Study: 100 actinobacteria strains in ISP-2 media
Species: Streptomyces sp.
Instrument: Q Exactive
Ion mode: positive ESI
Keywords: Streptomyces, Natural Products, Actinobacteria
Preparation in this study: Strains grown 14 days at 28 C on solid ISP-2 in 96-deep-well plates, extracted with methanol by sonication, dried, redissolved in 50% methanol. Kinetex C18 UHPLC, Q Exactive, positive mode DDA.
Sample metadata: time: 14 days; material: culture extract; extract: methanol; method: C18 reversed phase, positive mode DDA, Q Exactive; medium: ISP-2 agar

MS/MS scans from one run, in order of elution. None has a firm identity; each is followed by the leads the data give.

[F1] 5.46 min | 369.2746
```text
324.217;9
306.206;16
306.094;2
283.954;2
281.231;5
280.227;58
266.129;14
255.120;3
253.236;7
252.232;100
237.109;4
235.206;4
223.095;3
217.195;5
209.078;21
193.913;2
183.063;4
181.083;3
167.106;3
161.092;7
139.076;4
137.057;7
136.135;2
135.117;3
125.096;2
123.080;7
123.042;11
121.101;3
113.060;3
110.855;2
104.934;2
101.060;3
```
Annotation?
Likely formula C20H36N2O4 ([M+H]+, ion C20H37N2O4+).
Peaks:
- 123.080 C8H11O+
- 161.092 C6H13N2O3+
- 217.195 C16H25+
- 252.232 C16H30NO+
- 280.227 C17H30NO2+ (C3H7NO2 lost)
- 306.206 C18H28NO3+ (C2H9NO lost)
- 324.217 C18H30NO4+ (C2H7N lost)

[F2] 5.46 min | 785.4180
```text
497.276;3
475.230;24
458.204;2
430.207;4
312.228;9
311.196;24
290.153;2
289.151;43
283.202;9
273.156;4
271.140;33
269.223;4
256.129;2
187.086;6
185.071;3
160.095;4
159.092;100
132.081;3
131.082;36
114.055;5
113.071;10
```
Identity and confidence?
Fragments with one fitting formula: 159.092 C10H11N2+, 131.082 C5H11N2O2+, 113.071 C5H9N2O+. Often a marker: 159.092 (tryptophan immonium); isomers are possible.

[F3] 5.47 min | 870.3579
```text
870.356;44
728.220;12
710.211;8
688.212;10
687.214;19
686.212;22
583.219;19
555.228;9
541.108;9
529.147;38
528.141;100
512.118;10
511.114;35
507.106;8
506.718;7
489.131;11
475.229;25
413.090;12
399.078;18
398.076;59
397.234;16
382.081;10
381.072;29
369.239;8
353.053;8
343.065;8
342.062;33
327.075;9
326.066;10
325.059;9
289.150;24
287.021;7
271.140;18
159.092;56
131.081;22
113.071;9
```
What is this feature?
Fragments with one fitting formula: 159.092 C10H11N2+, 131.081 C5H11N2O2+, 113.071 C5H9N2O+. Often a marker: 159.092 (tryptophan immonium); isomers are possible.

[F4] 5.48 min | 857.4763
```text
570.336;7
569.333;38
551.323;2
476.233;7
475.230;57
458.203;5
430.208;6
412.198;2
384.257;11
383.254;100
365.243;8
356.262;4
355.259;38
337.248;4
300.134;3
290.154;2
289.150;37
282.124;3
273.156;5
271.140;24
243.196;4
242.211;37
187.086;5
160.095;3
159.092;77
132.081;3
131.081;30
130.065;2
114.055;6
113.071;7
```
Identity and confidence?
Fragments with one fitting formula: 159.092 C10H11N2+, 131.081 C5H11N2O2+, 114.055 C5H8NO2+, 113.071 C5H9N2O+. Often a marker: 159.092 (tryptophan immonium); isomers are possible.

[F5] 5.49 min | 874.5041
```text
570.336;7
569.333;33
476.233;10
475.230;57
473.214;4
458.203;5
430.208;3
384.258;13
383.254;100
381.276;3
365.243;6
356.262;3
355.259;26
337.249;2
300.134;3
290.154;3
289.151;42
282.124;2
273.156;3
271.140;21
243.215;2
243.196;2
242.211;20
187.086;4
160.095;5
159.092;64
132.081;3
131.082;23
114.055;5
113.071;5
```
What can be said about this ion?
Fragments with one fitting formula: 159.092 C10H11N2+, 131.082 C5H11N2O2+, 113.071 C5H9N2O+. Often a marker: 159.092 (tryptophan immonium); isomers are possible.

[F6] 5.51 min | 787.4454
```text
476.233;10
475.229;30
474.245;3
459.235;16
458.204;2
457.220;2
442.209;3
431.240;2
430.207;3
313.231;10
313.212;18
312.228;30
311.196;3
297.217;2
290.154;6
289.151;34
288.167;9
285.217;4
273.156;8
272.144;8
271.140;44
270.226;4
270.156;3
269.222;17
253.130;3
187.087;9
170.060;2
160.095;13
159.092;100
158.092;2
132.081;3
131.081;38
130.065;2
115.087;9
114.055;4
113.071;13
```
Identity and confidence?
Fragments with one fitting formula: 159.092 C10H11N2+, 131.081 C5H11N2O2+, 115.087 C5H11N2O+, 113.071 C5H9N2O+. Often a marker: 159.092 (tryptophan immonium); isomers are possible.

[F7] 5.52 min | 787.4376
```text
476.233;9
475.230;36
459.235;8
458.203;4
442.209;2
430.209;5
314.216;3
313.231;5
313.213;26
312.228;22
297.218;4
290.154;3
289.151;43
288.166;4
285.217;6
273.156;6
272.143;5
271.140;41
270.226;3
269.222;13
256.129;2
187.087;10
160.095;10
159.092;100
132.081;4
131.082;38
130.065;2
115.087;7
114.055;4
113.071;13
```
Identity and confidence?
Likely formula C38H58N8O10 ([M+H]+, ion C38H59N8O10+). Likely class: Carboxylic acids and derivatives.
Peaks:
- 113.071 C5H9N2O+
- 114.055 C5H8NO2+
- 115.087 C5H11N2O+
- 131.082 C5H11N2O2+
- 159.092 C10H11N2+
- 187.087 C11H11N2O+
- 269.222 C15H29N2O2+
- 285.217 C15H29N2O3+
- 288.166 C11H22N5O4+
- 297.218 C16H29N2O3+
- 312.228 C16H30N3O3+

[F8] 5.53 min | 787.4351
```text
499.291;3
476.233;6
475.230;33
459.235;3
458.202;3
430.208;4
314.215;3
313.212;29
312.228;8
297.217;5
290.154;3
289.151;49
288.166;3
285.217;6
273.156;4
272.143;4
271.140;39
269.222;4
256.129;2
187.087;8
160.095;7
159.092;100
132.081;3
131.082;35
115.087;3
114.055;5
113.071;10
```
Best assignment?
Likely formula C38H58N8O10 ([M+H]+, ion C38H59N8O10+). Likely class: Carboxylic acids and derivatives.
Peaks:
- 113.071 C5H9N2O+
- 114.055 C5H8NO2+
- 131.082 C5H11N2O2+
- 159.092 C10H11N2+
- 187.087 C11H11N2O+
- 269.222 C15H29N2O2+
- 285.217 C15H29N2O3+
- 297.217 C16H29N2O3+
- 312.228 C16H30N3O3+

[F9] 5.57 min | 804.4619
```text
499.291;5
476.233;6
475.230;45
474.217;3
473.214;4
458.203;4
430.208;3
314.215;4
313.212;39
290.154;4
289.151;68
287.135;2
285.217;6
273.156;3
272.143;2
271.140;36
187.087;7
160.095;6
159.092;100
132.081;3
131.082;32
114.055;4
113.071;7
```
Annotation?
Ion formula probably C38H62N9O10+. Another ion of the same compound would help confirm this.
Peaks:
- 113.071 C5H9N2O+
- 131.082 C5H11N2O2+
- 159.092 C10H11N2+
- 187.087 C11H11N2O+
- 285.217 C15H29N2O3+

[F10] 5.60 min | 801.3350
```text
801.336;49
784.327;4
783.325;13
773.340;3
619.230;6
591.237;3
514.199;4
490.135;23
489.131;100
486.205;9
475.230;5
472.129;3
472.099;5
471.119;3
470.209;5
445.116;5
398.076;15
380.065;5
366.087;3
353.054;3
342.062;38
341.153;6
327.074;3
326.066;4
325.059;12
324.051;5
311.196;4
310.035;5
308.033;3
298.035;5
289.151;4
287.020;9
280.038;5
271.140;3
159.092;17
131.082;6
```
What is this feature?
Mass differences fit H2O to 783.325. Fragments with one fitting formula: 159.092 C10H11N2+, 131.082 C5H11N2O2+. Often a marker: 159.092 (tryptophan immonium); isomers are possible.

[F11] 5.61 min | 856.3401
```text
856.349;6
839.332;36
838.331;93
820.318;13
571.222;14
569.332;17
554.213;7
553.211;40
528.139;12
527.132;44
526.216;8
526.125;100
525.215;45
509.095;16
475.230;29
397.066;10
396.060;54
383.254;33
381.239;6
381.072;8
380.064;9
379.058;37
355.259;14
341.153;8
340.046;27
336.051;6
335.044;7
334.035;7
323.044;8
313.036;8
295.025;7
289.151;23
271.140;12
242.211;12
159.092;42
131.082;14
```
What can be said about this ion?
Mass differences fit H2O to 838.331, 2 H2O to 820.318. Fragments with one fitting formula: 159.092 C10H11N2+, 131.082 C5H11N2O2+. Often a marker: 159.092 (tryptophan immonium); isomers are possible.

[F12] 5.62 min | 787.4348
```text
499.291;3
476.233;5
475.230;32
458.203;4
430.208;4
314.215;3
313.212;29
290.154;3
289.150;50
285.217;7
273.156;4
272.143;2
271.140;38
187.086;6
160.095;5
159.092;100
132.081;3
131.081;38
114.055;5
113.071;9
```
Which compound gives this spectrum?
Likely formula C38H58N8O10 ([M+H]+, ion C38H59N8O10+). Likely class: Carboxylic acids and derivatives.
Peaks:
- 113.071 C5H9N2O+
- 114.055 C5H8NO2+
- 131.081 C5H11N2O2+
- 159.092 C10H11N2+
- 187.086 C11H11N2O+
- 285.217 C15H29N2O3+

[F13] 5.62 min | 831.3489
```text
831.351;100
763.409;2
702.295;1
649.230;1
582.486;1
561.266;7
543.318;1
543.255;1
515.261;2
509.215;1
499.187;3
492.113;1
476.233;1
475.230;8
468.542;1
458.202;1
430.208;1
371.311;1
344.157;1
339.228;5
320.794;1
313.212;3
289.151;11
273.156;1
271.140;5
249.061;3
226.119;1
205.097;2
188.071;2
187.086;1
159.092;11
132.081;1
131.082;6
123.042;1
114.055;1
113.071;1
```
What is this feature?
Fragments with one fitting formula: 159.092 C10H11N2+, 132.081 C9H10N+, 131.082 C5H11N2O2+, 114.055 C5H8NO2+, 113.071 C5H9N2O+. Often a marker: 159.092 (tryptophan immonium); isomers are possible.

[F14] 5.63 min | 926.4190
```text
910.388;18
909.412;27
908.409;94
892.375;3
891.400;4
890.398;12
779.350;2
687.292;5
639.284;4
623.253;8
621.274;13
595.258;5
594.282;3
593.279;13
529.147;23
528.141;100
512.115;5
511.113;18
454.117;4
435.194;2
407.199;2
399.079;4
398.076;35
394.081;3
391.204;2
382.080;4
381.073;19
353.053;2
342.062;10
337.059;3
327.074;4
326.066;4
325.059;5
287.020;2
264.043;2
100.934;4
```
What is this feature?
Mass differences fit H2O to 908.409, 2 H2O to 890.398.

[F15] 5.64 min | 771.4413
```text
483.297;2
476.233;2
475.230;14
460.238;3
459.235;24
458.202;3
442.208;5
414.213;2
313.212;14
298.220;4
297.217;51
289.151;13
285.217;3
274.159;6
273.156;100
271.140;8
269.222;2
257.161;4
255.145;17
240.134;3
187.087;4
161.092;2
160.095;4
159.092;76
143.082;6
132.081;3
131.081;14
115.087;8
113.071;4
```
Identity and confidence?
Fragments with one fitting formula: 159.092 C10H11N2+, 143.082 C6H11N2O2+, 131.081 C5H11N2O2+, 115.087 C5H11N2O+. Often a marker: 159.092 (tryptophan immonium); isomers are possible.

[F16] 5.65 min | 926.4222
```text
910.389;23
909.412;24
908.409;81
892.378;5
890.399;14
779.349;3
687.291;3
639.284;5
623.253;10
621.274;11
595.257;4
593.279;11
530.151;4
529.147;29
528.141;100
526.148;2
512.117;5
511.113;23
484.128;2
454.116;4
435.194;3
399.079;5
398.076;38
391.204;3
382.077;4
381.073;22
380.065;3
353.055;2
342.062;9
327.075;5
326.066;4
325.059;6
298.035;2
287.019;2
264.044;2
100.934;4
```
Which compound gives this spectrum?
Mass differences fit H2O to 908.409, 2 H2O to 890.399.
